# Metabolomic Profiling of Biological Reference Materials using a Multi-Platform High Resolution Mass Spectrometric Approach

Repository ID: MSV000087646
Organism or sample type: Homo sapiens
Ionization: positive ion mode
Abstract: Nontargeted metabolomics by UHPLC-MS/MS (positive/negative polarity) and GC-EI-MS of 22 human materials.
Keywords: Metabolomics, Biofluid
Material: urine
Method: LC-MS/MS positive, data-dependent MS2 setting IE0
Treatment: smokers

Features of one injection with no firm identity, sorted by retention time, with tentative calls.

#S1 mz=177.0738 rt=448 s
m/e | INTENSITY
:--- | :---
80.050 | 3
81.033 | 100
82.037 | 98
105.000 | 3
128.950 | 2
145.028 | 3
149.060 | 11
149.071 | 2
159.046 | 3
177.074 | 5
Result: The ion is C10H10NO2+. What was isolated is the M+1 isotope of that ion.

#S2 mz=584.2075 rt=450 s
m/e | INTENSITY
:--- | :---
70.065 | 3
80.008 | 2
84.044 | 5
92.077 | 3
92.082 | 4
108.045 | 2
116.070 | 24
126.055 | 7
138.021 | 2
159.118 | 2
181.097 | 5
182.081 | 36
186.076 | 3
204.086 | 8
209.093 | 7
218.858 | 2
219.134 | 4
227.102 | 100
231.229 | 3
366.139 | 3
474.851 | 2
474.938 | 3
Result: Best ion formula, uncertain: C25H34N3O13+. Likely class: Carboxylic acids and derivatives.
Peaks: 227.102 C10H15N2O4+; 209.093 C10H13N2O3+; 204.086 C8H14NO5+; 182.081 C9H12NO3+; 181.097 C9H13N2O2+; 126.055 C6H8NO2+; 116.070 C5H10NO2+; 84.044 C4H6NO+

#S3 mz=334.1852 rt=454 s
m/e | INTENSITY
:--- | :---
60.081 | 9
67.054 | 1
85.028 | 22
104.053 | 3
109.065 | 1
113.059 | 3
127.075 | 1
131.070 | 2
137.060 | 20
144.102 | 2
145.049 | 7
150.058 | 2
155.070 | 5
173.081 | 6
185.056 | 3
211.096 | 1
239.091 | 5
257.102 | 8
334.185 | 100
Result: Tentatively the lipid CAR 8:1;O3 (C15H27NO7, [M+H]+).
Peaks: 334.185 C15H28NO7+ precursor; 257.102 C12H17O6+ loss of C3H11NO; 239.091 C12H15O5+ loss of C3H13NO2; 173.081 C8H13O4+; 155.070 C8H11O3+; 145.049 C6H9O4+; 144.102 C7H14NO2+; 137.060 C8H9O2+; 131.070 C6H11O3+; 113.059 C6H9O2+; 109.065 C7H9O+; 85.028 C4H5O2+; 60.081 C3H10N+

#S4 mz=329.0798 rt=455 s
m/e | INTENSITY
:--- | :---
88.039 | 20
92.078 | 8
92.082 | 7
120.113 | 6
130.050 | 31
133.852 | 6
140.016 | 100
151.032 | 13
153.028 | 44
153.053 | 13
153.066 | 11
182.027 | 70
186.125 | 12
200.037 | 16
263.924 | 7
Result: Likely formula C13H16N2O6S ([M+H]+, ion C13H17N2O6S+).
Structure candidates for C13H16N2O6S [M+H]+, most likely first: CC(=O)Nc1ccc(O)c(S(=O)CC(NC(C)=O)C(=O)O)c1 (in silico): 14%; other: 86%
Peaks: 200.037 C8H10NO3S+; 182.027 C8H8NO2S+; 153.066 C7H9N2O2+; 151.032 C7H7N2S+; 140.016 C6H6NOS+; 130.050 C5H8NO3+; 88.039 C3H6NO2+

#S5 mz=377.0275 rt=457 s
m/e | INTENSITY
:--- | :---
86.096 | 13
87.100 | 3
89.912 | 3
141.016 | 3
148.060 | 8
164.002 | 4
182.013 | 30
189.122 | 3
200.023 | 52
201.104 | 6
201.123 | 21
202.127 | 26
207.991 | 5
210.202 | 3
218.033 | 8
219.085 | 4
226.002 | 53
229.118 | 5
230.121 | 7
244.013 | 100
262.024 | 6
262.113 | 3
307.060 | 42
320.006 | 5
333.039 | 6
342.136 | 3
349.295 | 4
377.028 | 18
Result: By mass alone: 148.060 C5H10NO4+, 86.096 C5H12N+.

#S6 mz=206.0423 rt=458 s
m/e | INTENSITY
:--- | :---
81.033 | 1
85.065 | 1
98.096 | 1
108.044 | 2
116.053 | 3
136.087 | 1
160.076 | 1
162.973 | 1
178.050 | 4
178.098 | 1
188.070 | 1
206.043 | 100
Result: Best ion formula, uncertain: C8H9NNaO4+. This ion alone may not settle the call.

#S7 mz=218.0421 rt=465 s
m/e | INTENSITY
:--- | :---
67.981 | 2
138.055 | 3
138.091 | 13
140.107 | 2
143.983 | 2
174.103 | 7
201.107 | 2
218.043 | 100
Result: Best ion formula, uncertain: C9H9NNaO4+. This ion alone may not settle the call.

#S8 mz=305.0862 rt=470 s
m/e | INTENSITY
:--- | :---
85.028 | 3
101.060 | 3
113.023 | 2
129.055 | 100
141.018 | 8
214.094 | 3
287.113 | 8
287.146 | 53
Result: Likely formula C12H16O9 ([M+H]+, ion C12H17O9+).
Peaks: 141.018 C6H5O4+; 129.055 C6H9O3+
